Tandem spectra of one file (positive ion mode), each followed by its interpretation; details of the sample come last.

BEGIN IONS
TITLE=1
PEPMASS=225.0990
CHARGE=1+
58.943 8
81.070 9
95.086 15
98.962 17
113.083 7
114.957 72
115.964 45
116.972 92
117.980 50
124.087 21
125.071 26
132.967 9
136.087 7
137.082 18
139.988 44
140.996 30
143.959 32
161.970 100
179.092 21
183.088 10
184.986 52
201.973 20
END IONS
Likely inorganic or metal-containing ion. This scan alone may not settle the call. Estimated probability 0.78. Observed at 9.7 min.

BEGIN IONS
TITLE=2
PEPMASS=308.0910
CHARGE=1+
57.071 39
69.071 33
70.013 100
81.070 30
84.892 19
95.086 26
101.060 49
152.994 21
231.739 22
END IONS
No formula scored well. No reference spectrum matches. Observed at 9.6 min.

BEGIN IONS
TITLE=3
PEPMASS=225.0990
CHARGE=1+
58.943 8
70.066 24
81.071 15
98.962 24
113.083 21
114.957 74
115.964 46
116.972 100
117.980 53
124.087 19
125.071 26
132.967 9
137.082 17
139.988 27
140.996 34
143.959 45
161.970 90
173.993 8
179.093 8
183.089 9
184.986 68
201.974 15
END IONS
Likely inorganic or metal-containing ion. This scan alone may not settle the call. Estimated probability 0.78. Observed at 9.6 min.

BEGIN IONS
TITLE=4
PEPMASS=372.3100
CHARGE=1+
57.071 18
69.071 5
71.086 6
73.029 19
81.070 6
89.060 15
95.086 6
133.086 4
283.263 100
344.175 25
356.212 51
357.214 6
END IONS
Best ion formula, uncertain: C21H42NO4+. This scan alone may not settle the call. Estimated probability 0.70. Observed at 9.6 min.
Annotated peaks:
- m/z 283.263 C18H35O2+ (C3H7NO2 lost)
- m/z 95.086 C7H11+
- m/z 81.070 C6H9+
- m/z 73.029 C3H5O2+
- m/z 71.086 C5H11+
- m/z 69.071 C5H9+
- m/z 57.071 C4H9+

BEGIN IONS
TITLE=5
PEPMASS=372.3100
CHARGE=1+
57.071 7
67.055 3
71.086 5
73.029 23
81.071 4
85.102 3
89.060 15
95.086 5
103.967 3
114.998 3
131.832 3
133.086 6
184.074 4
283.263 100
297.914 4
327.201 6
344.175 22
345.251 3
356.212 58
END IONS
Best ion formula, uncertain: C21H42NO4+. This scan alone may not settle the call. Estimated probability 0.70. Observed at 9.6 min.
Annotated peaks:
- m/z 283.263 C18H35O2+ (C3H7NO2 lost)
- m/z 95.086 C7H11+
- m/z 73.029 C3H5O2+
- m/z 71.086 C5H11+
- m/z 57.071 C4H9+

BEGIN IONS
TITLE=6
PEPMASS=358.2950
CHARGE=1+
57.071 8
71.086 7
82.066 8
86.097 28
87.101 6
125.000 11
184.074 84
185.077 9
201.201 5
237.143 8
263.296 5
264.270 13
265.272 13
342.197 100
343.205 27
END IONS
No formula scored well. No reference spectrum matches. Observed at 9.6 min.

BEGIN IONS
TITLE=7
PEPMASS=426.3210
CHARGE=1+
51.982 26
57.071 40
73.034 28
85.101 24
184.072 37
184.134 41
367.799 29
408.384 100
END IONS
No formula scored well. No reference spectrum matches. Observed at 9.6 min.

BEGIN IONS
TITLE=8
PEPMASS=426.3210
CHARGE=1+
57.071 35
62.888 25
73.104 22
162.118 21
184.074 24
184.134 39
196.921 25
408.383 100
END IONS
Best ion formula, uncertain: C24H44NO5+. This scan alone may not settle the call. Observed at 9.6 min.

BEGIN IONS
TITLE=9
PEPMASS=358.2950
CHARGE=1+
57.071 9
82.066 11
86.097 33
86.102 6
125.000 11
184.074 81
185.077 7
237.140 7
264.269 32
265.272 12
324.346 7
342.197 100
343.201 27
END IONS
No formula scored well. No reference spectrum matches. Observed at 9.6 min.

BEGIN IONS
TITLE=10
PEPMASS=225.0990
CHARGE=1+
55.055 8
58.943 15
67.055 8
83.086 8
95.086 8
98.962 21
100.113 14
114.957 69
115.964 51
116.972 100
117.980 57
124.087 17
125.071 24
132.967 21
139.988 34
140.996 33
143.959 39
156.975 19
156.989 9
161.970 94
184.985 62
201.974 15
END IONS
Likely inorganic or metal-containing ion. This scan alone may not settle the call. Estimated probability 0.78. Observed at 9.6 min.

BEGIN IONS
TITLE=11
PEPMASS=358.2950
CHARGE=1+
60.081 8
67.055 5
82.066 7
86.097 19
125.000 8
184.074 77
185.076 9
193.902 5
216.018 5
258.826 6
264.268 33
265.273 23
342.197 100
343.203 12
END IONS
No formula scored well. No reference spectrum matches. Observed at 9.6 min.

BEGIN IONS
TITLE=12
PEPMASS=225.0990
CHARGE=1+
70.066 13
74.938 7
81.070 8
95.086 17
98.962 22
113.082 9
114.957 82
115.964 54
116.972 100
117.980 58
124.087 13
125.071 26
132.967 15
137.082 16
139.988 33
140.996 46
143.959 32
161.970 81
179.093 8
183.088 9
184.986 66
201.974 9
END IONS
Likely inorganic or metal-containing ion. This scan alone may not settle the call. Estimated probability 0.78. Observed at 9.6 min.

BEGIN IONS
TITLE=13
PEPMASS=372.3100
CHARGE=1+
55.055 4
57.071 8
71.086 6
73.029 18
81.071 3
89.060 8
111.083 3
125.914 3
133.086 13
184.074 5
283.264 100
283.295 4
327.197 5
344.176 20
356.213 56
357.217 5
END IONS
Best ion formula, uncertain: C21H42NO4+. This scan alone may not settle the call. Estimated probability 0.70. Observed at 9.6 min.
Annotated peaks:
- m/z 283.264 C18H35O2+ (C3H7NO2 lost)
- m/z 73.029 C3H5O2+
- m/z 71.086 C5H11+
- m/z 57.071 C4H9+
- m/z 55.055 C4H7+

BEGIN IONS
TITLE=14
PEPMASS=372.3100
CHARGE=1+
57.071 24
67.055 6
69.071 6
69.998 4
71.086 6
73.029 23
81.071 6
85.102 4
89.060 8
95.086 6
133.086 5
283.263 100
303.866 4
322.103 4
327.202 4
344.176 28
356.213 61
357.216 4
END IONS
Best ion formula, uncertain: C21H42NO4+. This scan alone may not settle the call. Estimated probability 0.69. Observed at 9.6 min.
Annotated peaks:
- m/z 283.263 C18H35O2+ (C3H7NO2 lost)
- m/z 95.086 C7H11+
- m/z 85.102 C6H13+
- m/z 81.071 C6H9+
- m/z 73.029 C3H5O2+
- m/z 71.086 C5H11+
- m/z 69.071 C5H9+
- m/z 67.055 C5H7+
- m/z 57.071 C4H9+

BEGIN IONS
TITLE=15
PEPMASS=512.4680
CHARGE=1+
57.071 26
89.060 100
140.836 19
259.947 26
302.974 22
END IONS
Best ion formula, uncertain: C31H62NO4+. Estimated probability 0.79. Observed at 9.6 min.
Annotated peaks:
- m/z 57.071 C4H9+

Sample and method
Instrument: Q Exactive
Preparation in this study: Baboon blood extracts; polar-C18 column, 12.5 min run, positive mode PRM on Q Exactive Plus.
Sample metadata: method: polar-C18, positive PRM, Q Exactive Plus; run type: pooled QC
Data set: Massive UTEP BB Pos PRM 04192019
Repository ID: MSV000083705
